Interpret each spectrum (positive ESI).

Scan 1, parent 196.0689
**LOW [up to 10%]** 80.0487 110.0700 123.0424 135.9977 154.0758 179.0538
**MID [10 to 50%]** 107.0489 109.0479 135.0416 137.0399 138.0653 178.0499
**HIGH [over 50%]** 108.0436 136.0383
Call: Ion formula probably C8H10N3O3+. It comes off at 0.7 min.
Annotated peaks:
  138.0653 = C6H8N3O+ (C2H2O2 lost)
  136.0383 = C7H6NO2+ (CH4N2O lost)
  110.0700 = C5H8N3+ (C3H2O3 lost)
  108.0436 = C6H6NO+ (C2H4N2O2 lost)
  107.0489 = C7H7O+ (CH3N3O2 lost)
  80.0487 = C5H6N+
Candidates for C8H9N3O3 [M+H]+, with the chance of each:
  NC(=O)NC(=O)c1cc(N)ccc1O (in silico) (13%)
  not listed (87%)

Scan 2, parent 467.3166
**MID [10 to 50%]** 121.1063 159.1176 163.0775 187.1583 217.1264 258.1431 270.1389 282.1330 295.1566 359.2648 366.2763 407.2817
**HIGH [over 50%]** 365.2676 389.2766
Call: Ion formula probably C28H44NaO4+. Another ion of the same compound would help confirm this. It comes off at 3.9 min.
Annotated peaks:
  389.2766 = C26H38NaO+ (C2H6O3 lost)
  159.1176 = C12H15+

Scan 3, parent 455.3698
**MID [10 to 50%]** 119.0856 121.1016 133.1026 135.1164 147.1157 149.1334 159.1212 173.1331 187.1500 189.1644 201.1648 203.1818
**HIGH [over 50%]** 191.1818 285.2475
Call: Ion formula probably C27H51O5+. It comes off at 4.5 min.

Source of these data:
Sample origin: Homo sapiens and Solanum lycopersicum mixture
Acquired on: maXis
Material: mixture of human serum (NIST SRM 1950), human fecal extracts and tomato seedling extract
Serum percent: 25
Extract: 70/30 methanol/water, SPE Oasis HLB
Study: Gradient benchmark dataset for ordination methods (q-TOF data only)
Keywords: Non targeted LC-MS/MS, metabolomics, Benchmarking dataset, Gradient benchmarking dataset, Pyramid benchmarking dataset
